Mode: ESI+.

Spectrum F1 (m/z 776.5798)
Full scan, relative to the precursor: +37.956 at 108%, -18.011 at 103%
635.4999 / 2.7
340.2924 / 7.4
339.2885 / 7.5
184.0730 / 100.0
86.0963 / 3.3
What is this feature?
Likely formula C42H82NO9P ([M+H]+, ion C42H83NO9P+). This scan alone may not settle the call. Elutes at 16.3 min. Collision energy 27.5.
Assigned peaks: 339.2885 = C21H39O3+

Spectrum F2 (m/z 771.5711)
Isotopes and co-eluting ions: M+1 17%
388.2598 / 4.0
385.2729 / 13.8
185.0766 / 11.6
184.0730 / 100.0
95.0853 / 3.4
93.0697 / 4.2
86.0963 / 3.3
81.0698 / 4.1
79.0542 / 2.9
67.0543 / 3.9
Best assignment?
Ion formula C43H81NO8P+; adduct and structure open. Class: Glycerophospholipids. What was isolated is the M+1 isotope of that ion. Elutes at 16.3 min. Collision energy 27.5.

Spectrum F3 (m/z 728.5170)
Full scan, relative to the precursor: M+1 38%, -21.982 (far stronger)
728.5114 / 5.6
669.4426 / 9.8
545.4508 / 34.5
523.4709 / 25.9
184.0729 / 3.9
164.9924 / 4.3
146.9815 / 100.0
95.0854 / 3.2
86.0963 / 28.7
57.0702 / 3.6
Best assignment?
Likely formula C38H76NO8P ([M+Na]+, ion C38H76NNaO8P+). Elutes at 16.4 min. Collision energy 27.5.
Assigned peaks: 728.5114 = C38H76NNaO8P+ precursor | 523.4709 = C33H63O4+ | 164.9924 = C2H7NaO5P+ | 146.9815 = C2H5NaO4P+ | 86.0963 = C5H12N+

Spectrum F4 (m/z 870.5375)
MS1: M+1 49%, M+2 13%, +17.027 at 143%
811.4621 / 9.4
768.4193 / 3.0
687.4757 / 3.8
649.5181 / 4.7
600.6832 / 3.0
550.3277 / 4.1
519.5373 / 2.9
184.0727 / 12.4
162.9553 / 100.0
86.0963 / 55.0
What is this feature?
Probably PC 40:7, C48H82NO8P, as [M+K]+. Another ion of the same compound would help confirm this. Elutes at 16.4 min. Collision energy 27.5.
Assigned peaks: 162.9553 = C2H5KO4P+ | 86.0963 = C5H12N+

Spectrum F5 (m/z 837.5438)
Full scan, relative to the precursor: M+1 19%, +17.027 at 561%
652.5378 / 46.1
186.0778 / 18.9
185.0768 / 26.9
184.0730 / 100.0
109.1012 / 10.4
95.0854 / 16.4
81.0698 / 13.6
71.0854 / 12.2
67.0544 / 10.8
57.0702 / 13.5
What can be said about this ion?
Lipid PS 40:6 (C46H78NO10P, [M+H]+); chains and positions are not fixed. What was isolated is the M+1 isotope of that ion. Elutes at 16.4 min. Collision energy 27.5.

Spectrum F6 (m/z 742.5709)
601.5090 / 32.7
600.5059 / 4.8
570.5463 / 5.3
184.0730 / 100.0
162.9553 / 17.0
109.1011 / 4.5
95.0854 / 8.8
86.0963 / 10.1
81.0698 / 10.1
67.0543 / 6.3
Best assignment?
Likely formula C42H80NO7P ([M+H]+, ion C42H81NO7P+). Class: Glycerophospholipids. The spectrum may be mixed. Elutes at 16.4 min. Collision energy 27.5.
Assigned peaks: 570.5463 = C35H72NO4+ | 109.1011 = C8H13+ | 95.0854 = C7H11+ | 86.0963 = C5H12N+ | 81.0698 = C6H9+ | 67.0543 = C5H7+

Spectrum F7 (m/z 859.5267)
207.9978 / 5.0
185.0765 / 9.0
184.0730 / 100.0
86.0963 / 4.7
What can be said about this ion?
Ion formula C46H78NNaO10P+; adduct and structure open. Class: Glycerophospholipids. What was isolated is the M+1 isotope of that ion. The spectrum may be mixed. Elutes at 16.5 min. Collision energy 27.5.

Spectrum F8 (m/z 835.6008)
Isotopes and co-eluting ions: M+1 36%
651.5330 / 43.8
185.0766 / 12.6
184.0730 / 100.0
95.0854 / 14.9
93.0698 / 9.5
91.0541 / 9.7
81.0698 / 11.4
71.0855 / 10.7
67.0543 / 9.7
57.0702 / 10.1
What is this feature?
Probably PC 40:6, C48H84NO8P, as [M+H]+. What was isolated is the M+1 isotope of that ion. Elutes at 16.6 min. Collision energy 27.5.

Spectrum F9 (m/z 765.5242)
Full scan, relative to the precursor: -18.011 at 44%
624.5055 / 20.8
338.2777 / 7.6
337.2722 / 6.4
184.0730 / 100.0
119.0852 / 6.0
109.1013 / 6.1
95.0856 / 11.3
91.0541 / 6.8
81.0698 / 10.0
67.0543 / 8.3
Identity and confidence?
Ion formula C43H75NO8P+; adduct and structure open. What was isolated is the M+1 isotope of that ion. Elutes at 16.6 min. Collision energy 27.5.

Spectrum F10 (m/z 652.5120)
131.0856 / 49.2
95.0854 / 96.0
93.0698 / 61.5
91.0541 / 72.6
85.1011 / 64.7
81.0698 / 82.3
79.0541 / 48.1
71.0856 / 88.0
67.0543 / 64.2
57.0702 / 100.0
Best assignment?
Tentative formulas, best first: C38H70NO7+, score 0.58. Under C38H70NO7+: peaks explained: 131.0856 C10H11+, 95.0854 C7H11+, 93.0698 C7H9+, 91.0541 C7H7+, 85.1011 C6H13+, 81.0698 C6H9+, 79.0541 C6H7+, 71.0856 C5H11+, 67.0543 C5H7+, 57.0702 C4H9+. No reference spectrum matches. The spectrum may be mixed. Elutes at 16.7 min. Collision energy 27.5.

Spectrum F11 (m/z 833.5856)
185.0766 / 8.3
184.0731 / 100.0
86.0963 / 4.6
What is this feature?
Lipid PC 40:7 (C48H82NO8P, [M+H]+); chains and positions are not fixed. What was isolated is the M+1 isotope of that ion. Elutes at 16.7 min. Collision energy 27.5.

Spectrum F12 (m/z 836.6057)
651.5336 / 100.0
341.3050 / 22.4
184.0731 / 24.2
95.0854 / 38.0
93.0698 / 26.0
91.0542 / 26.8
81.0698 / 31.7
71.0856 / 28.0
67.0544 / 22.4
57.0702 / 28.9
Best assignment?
A weak lead: PC 40:6, C48H84NO8P, [M+H]+. What was isolated is the M+2 isotope of that ion. The spectrum may be mixed. Elutes at 16.7 min. Collision energy 27.5.

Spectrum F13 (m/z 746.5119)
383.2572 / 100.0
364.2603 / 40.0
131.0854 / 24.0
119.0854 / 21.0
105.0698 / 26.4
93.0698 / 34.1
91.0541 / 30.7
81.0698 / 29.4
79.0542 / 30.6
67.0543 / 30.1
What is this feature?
Ion formula probably C43H73NO7P+. Elutes at 16.7 min. Collision energy 27.5.
Assigned peaks: 383.2572 = C25H35O3+ | 364.2603 = C18H39NO4P+ | 131.0854 = C10H11+ | 119.0854 = C9H11+ | 105.0698 = C8H9+ | 93.0698 = C7H9+ | 91.0541 = C7H7+ | 81.0698 = C6H9+ | 79.0542 = C6H7+ | 67.0543 = C5H7+

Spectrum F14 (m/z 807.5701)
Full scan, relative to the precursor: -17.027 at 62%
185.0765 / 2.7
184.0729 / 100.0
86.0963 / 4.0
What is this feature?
Probably PC 38:6, C46H80NO8P, as [M+H]+. What was isolated is the M+1 isotope of that ion. Elutes at 16.7 min. Collision energy 27.5.

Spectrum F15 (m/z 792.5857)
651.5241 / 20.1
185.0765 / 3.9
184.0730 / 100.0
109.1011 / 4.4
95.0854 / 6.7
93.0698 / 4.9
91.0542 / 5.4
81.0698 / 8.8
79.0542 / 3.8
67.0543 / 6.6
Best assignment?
Probably PC O-38:6, C46H82NO7P, as [M+H]+. The spectrum may be mixed. Elutes at 16.8 min. Collision energy 27.5.
Assigned peaks: 109.1011 = C8H13+ | 95.0854 = C7H11+ | 93.0698 = C7H9+ | 91.0542 = C7H7+ | 81.0698 = C6H9+ | 67.0543 = C5H7+

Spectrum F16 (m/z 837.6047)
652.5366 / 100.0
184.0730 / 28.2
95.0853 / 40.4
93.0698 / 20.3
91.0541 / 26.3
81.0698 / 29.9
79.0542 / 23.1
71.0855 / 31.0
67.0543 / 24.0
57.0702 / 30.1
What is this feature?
Fragments with one fitting formula: 95.0853 C7H11+, 93.0698 C7H9+, 91.0541 C7H7+, 81.0698 C6H9+, 79.0542 C6H7+, 71.0855 C5H11+, 67.0543 C5H7+, 57.0702 C4H9+. No confident formula. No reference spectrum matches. The spectrum may be mixed. Elutes at 16.8 min. Collision energy 27.5.

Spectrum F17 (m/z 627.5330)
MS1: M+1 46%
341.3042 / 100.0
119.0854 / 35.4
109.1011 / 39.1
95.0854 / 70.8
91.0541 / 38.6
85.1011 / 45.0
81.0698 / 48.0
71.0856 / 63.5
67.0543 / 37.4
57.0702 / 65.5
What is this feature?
Ion formula probably C41H71O4+. Elutes at 16.8 min. Collision energy 27.5.
Assigned peaks: 341.3042 = C21H41O3+ | 119.0854 = C9H11+ | 109.1011 = C8H13+ | 95.0854 = C7H11+ | 91.0541 = C7H7+ | 85.1011 = C6H13+ | 81.0698 = C6H9+ | 71.0856 = C5H11+ | 67.0543 = C5H7+ | 57.0702 = C4H9+

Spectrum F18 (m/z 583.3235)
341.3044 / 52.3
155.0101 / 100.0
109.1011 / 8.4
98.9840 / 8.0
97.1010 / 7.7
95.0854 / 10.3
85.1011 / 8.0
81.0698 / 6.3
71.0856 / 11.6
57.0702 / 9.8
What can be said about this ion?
Probably LPI 18:0, C27H53O12P, as [M+H-H2O]+. Elutes at 16.8 min. Collision energy 27.5.
Assigned peaks: 341.3044 = C21H41O3+ | 155.0101 = C3H8O5P+ | 109.1011 = C8H13+ | 98.9840 = H4O4P+ | 97.1010 = C7H13+ | 95.0854 = C7H11+ | 85.1011 = C6H13+ | 81.0698 = C6H9+ | 71.0856 = C5H11+ | 57.0702 = C4H9+

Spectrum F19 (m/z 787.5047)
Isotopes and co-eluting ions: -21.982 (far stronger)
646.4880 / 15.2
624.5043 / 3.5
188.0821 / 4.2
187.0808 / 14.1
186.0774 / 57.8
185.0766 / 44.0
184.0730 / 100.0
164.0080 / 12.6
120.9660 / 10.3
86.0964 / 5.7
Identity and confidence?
Precursor loses C2H8NO4P to 646.4880. Fragments with one fitting formula: 86.0964 C5H12N+. No confident formula. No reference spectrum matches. Elutes at 16.8 min. Collision energy 27.5.

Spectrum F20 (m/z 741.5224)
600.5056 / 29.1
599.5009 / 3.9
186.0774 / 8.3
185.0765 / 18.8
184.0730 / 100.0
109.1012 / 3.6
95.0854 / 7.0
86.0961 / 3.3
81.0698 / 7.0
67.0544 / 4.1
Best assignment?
Ion formula C41H75NO8P+; adduct and structure open. What was isolated is the M+1 isotope of that ion. Elutes at 16.9 min. Collision energy 27.5.

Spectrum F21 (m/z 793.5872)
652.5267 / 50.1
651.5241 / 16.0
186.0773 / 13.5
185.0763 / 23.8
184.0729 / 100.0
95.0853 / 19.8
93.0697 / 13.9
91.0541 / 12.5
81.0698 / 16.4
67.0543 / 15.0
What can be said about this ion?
Fragments with one fitting formula: 95.0853 C7H11+, 93.0697 C7H9+, 91.0541 C7H7+, 81.0698 C6H9+, 67.0543 C5H7+. No confident formula. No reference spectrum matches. The spectrum may be mixed. Elutes at 16.9 min. Collision energy 27.5.

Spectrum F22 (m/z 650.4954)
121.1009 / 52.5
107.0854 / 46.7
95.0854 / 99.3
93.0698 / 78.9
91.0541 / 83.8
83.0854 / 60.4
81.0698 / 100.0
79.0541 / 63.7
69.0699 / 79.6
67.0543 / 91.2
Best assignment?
Fragments with one fitting formula: 121.1009 C9H13+, 107.0854 C8H11+, 95.0854 C7H11+, 93.0698 C7H9+, 91.0541 C7H7+, 83.0854 C6H11+, 81.0698 C6H9+, 79.0541 C6H7+, 69.0699 C5H9+, 67.0543 C5H7+. Tentative formulas, best first: C38H68NO7+, score 0.32. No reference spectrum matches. The spectrum may be mixed. Elutes at 16.9 min. Collision energy 27.5.

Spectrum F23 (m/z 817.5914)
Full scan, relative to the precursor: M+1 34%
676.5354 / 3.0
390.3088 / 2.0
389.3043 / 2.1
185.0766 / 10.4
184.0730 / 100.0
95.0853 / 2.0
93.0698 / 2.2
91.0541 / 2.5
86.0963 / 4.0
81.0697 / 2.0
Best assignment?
Ion formula probably C48H83NO7P+. Class: Glycerophospholipids. What was isolated is the M+1 isotope of that ion. Elutes at 17.0 min. Collision energy 27.5.

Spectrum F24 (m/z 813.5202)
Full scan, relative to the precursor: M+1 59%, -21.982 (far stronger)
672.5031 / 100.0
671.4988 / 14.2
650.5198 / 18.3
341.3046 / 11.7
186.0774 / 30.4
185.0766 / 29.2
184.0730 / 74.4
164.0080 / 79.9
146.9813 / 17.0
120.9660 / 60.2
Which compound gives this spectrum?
Precursor loses C2H8NO4P to 672.5031. No confident formula. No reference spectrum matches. Elutes at 17.0 min. Collision energy 27.5.

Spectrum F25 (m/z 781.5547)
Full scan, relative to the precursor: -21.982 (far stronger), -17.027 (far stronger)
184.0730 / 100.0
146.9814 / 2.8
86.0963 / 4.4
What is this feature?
Ion formula C42H80NNaO8P+; adduct and structure open. What was isolated is the M+1 isotope of that ion. Elutes at 17.0 min. Collision energy 27.5.

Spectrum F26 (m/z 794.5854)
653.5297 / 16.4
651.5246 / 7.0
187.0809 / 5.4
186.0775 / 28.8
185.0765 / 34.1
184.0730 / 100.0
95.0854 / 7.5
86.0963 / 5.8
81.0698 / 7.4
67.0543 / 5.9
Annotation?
Fragments with one fitting formula: 95.0854 C7H11+, 86.0963 C5H12N+, 81.0698 C6H9+, 67.0543 C5H7+. No confident formula. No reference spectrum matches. The spectrum may be mixed. Elutes at 17.0 min. Collision energy 27.5.

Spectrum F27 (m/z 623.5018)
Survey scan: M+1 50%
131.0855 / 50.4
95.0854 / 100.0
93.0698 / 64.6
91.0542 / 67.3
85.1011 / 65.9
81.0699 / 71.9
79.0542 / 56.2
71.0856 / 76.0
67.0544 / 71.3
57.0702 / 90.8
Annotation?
Likely formula C41H68O5 ([M+H-H2O]+, ion C41H67O4+). Elutes at 17.0 min. Collision energy 27.5.
Assigned peaks: 131.0855 = C10H11+ | 95.0854 = C7H11+ | 93.0698 = C7H9+ | 91.0542 = C7H7+ | 85.1011 = C6H13+ | 81.0699 = C6H9+ | 79.0542 = C6H7+ | 71.0856 = C5H11+ | 67.0544 = C5H7+ | 57.0702 = C4H9+

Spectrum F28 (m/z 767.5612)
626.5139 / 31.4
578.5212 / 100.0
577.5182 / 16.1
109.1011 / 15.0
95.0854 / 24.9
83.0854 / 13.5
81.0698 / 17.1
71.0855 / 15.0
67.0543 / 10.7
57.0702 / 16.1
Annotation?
Ion formula C40H81NO10P+; adduct and structure open. What was isolated is the M+1 isotope of that ion. The spectrum may be mixed. Elutes at 17.0 min. Collision energy 27.5.

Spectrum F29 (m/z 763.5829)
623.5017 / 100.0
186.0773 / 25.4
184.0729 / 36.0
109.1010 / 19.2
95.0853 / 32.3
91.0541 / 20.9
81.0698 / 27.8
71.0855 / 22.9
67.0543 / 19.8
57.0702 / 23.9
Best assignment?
Fragments with one fitting formula: 109.1010 C8H13+, 95.0853 C7H11+, 91.0541 C7H7+, 81.0698 C6H9+, 71.0855 C5H11+, 67.0543 C5H7+, 57.0702 C4H9+. No confident formula. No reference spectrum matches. Elutes at 17.0 min. Collision energy 27.5.

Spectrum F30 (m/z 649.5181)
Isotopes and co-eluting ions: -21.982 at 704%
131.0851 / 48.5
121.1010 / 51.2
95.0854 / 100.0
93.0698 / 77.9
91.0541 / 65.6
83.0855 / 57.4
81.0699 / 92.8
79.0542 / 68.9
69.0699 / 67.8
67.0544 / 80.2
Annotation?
Likely formula C43H70O5 ([M+H-H2O]+, ion C43H69O4+). Elutes at 17.0 min. Collision energy 27.5.
Assigned peaks: 131.0851 = C10H11+ | 121.1010 = C9H13+ | 95.0854 = C7H11+ | 93.0698 = C7H9+ | 91.0541 = C7H7+ | 83.0855 = C6H11+ | 81.0699 = C6H9+ | 79.0542 = C6H7+ | 69.0699 = C5H9+ | 67.0544 = C5H7+

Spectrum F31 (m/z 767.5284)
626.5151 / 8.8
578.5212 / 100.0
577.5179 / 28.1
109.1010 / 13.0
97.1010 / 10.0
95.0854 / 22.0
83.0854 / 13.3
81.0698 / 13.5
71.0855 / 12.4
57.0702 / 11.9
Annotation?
Fragments with one fitting formula: 109.1010 C8H13+, 97.1010 C7H13+, 95.0854 C7H11+, 83.0854 C6H11+, 81.0698 C6H9+, 71.0855 C5H11+, 57.0702 C4H9+. No confident formula. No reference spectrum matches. The spectrum may be mixed. Elutes at 17.0 min. Collision energy 27.5.

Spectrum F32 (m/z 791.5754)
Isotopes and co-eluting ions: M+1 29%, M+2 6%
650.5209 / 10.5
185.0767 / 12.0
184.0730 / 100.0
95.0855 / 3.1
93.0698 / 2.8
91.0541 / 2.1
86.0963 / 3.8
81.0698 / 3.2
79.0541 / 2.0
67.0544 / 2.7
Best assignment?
Probably PC O-38:7, C46H80NO7P, as [M+H]+. What was isolated is the M+1 isotope of that ion. Elutes at 17.0 min. Collision energy 27.5.

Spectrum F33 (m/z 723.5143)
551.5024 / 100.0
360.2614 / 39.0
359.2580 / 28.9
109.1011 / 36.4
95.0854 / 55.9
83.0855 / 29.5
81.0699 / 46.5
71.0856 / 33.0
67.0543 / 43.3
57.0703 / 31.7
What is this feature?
Ion formula C41H73NO7P+; adduct and structure open. What was isolated is the M+1 isotope of that ion. Elutes at 17.1 min. Collision energy 27.5.

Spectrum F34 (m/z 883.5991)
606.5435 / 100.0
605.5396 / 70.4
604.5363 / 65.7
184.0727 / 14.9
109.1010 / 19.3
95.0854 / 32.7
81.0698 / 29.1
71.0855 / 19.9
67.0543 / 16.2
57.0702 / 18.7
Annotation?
Fragments with one fitting formula: 109.1010 C8H13+, 95.0854 C7H11+, 81.0698 C6H9+, 71.0855 C5H11+, 67.0543 C5H7+, 57.0702 C4H9+. No confident formula. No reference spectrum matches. Elutes at 17.1 min. Collision energy 27.5.

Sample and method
Instrument: Thermo Q Exactive Orbitrap
This injection: method: positive mode; run type: pooled QC; treatment: Control Diet; sample source: Heart; material: Heart; chromatography: Reversed phase; Imtakt Cadenza CD-C18 (150 x 2.1mm, 3um)
Title: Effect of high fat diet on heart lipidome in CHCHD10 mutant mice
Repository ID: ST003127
